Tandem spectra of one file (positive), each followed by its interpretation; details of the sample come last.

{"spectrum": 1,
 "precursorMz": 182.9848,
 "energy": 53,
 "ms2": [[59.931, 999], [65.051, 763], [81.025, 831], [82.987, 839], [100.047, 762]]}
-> Reads as inorganic or metal-containing ion. This scan alone may not settle the call. Observed at 29.3 min.

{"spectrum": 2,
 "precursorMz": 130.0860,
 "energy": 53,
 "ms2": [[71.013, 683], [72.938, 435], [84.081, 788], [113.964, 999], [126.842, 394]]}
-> The ion is C6H12NO2+. Observed at 29.3 min.

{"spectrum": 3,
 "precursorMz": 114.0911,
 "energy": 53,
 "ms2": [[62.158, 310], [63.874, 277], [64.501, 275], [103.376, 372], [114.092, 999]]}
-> Tentative composition C6H12NO+. This scan alone may not settle the call. Some main peaks are unassigned, so the spectrum may be mixed. The spectrum may be mixed. Observed at 29.3 min.

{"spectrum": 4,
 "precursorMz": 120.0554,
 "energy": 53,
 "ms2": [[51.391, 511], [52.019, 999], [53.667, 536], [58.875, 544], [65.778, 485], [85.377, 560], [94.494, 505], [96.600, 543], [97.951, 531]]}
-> Tentative composition C6H6N3+. This scan alone may not settle the call. Some main peaks are unassigned, so the spectrum may be mixed. Observed at 29.3 min.

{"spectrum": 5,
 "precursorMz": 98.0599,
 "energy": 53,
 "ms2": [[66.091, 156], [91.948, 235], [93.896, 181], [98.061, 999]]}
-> The ion is C5H8NO+. This scan alone may not settle the call. Observed at 29.3 min.

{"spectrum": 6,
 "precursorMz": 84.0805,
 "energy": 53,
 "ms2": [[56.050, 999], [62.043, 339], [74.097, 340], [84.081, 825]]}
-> Likely formula C5H9N ([M+H]+, ion C5H10N+). The spectrum may be mixed. Observed at 29.4 min.
Peak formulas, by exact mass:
84.081 C5H10N+ (precursor)
56.050 C3H6N+ (C2H4 lost)
Possible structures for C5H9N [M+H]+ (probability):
Pentanenitrile, CCCCC#N: 0.17
2-Methylbutyronitrile, CCC(C)C#N: 0.05
1-methyl-1-azaspiro[2.2]pentane, CN1CC12CC2: 0.04
something else: 0.74

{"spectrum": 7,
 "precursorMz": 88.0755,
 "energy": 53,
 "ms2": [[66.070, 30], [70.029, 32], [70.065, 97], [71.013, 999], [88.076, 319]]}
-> Tentative composition C4H10NO+. Some main peaks are unassigned, so the spectrum may be mixed. The spectrum may be mixed. Observed at 29.4 min.

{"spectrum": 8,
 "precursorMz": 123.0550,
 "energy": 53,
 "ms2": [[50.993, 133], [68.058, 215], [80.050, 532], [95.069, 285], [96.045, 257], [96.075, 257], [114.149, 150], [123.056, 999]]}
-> [M+H]+ of C6H6N2O: Nicotinamide, NC(=O)c1cccnc1. The spectrum may be mixed. Observed at 29.4 min.

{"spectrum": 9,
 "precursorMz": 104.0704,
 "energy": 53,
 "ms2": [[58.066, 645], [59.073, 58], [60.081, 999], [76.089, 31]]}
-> Likely formula C4H9NO2 ([M+H]+, ion C4H10NO2+). The spectrum may be mixed. Observed at 29.4 min.
Peak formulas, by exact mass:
60.081 C3H10N+ (CO2 lost)
58.066 C3H8N+ (CH2O2 lost)

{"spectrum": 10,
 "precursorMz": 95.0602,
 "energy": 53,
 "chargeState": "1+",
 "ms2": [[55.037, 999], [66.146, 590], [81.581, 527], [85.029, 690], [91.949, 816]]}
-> Tentative composition C5H7N2+. Some main peaks are unassigned, so the spectrum may be mixed. Observed at 29.4 min.

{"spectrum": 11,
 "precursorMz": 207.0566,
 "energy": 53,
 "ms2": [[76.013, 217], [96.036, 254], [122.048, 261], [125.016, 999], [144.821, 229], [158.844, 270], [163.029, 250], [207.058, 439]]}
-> The ion is C12H12ClO+. This ion alone may not settle the call. Some main peaks are unassigned, so the spectrum may be mixed. Observed at 29.4 min.

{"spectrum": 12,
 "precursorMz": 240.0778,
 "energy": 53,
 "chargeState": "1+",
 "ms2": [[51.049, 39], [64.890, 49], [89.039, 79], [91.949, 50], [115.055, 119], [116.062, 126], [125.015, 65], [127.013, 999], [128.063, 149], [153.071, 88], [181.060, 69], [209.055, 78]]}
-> Tentative composition C12H15ClNO2+. This spectrum alone may not be enough to confirm it. Some main peaks are unassigned, so the spectrum may be mixed. The spectrum may be mixed. Observed at 29.4 min.

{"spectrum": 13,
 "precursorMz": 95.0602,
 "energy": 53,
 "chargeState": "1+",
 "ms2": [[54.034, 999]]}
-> The ion is C5H7N2+. Observed at 29.4 min.
Peak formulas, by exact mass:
54.034 C3H4N+ (C2H3N lost)

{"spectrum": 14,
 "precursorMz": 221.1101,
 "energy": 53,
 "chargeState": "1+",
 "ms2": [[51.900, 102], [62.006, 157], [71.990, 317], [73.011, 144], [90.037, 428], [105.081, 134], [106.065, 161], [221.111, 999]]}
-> Likely Xylazine, Cc1cccc(C)c1NC1=NCCCS1 or a close isomer (C12H16N2S, [M+H]+). Likely class: Benzene and substituted derivatives. Observed at 29.4 min.
Peak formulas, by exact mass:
221.111 C12H17N2S+ (precursor)
106.065 C7H8N+
90.037 C3H8NS+
73.011 C3H5S+
71.990 C2H2NS+
62.006 CH4NS+
Possible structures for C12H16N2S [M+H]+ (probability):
Xylazine, Cc1cccc(C)c1NC1=NCCCS1: 0.41
N-(2-ethylphenyl)-5,6-dihydro-4H-1,3-thiazin-2-amine, CCc1ccccc1NC1=NCCCS1: 0.06
N-(2,4-dimethylphenyl)-5,6-dihydro-4H-1,3-thiazin-2-amine, Cc1ccc(NC2=NCCCS2)c(C)c1: 0.04
something else: 0.49

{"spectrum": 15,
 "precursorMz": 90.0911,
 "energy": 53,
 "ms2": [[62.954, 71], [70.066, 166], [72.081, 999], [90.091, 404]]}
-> Likely formula C4H11NO ([M+H]+, ion C4H12NO+). The spectrum may be mixed. Observed at 29.4 min.
Peak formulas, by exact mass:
90.091 C4H12NO+ (precursor)
72.081 C4H10N+ (H2O lost)
Possible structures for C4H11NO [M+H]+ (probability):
Dimethylethanolamine, CN(C)CCO: 0.41
2-(ethylamino)ethanol, CCNCCO: 0.09
propan-2-yloxymethanamine, CC(C)OCN: 0.03
something else: 0.47

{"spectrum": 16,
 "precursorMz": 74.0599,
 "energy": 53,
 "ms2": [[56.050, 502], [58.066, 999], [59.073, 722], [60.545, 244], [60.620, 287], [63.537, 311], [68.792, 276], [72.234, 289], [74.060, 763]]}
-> Likely formula C3H7NO ([M+H]+, ion C3H8NO+). The spectrum may be mixed. Observed at 29.4 min.

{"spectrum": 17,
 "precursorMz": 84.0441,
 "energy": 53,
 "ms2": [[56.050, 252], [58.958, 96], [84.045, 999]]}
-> Likely formula C4H5NO ([M+H]+, ion C4H6NO+). The spectrum may be mixed. Observed at 29.4 min.
Peak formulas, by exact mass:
84.045 C4H6NO+ (precursor)
56.050 C3H6N+ (CO lost)

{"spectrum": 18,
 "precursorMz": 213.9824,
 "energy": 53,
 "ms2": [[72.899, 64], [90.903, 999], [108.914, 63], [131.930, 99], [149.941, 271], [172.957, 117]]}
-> Reads as inorganic or metal-containing ion. Observed at 29.4 min.

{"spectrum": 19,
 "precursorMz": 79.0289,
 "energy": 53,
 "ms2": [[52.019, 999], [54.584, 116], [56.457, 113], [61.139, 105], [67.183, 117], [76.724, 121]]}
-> Likely formula C4H2N2 ([M+H]+, ion C4H3N2+). This scan alone may not settle the call. Observed at 29.5 min.
Peak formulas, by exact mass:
52.019 C3H2N+ (HCN lost)
Possible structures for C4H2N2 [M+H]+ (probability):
fumaronitrile, N#CC=CC#N: 0.30
something else: 0.70

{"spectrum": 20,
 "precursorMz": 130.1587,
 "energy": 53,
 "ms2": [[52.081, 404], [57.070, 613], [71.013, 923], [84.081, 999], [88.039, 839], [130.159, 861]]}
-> The ion is C8H20N+. Some main peaks are unassigned, so the spectrum may be mixed. The spectrum may be mixed. Observed at 29.5 min.

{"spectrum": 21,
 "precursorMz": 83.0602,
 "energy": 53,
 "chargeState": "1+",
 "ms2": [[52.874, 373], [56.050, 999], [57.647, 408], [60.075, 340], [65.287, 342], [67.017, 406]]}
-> Likely formula C4H6N2 ([M+H]+, ion C4H7N2+). Some main peaks are unassigned, so the spectrum may be mixed. Observed at 29.5 min.

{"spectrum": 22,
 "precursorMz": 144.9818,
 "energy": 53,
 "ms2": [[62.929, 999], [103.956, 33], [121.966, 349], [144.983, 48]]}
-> Reads as inorganic or metal-containing ion. Observed at 29.5 min.

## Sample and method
Organism: Rattus norvegicus
MS platform: Thermo Q Exactive Orbitrap
Preparation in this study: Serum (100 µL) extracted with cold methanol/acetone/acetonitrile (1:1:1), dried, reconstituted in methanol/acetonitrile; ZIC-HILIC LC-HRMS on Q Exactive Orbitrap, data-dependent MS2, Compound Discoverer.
Sample: material: serum; time: 3 weeks treatment; treatment: vehicle (saline); health: control (group housed); chromatography: HILIC; SeQuant ZIC-HILIC (150 x 2.1mm,5um)
Title: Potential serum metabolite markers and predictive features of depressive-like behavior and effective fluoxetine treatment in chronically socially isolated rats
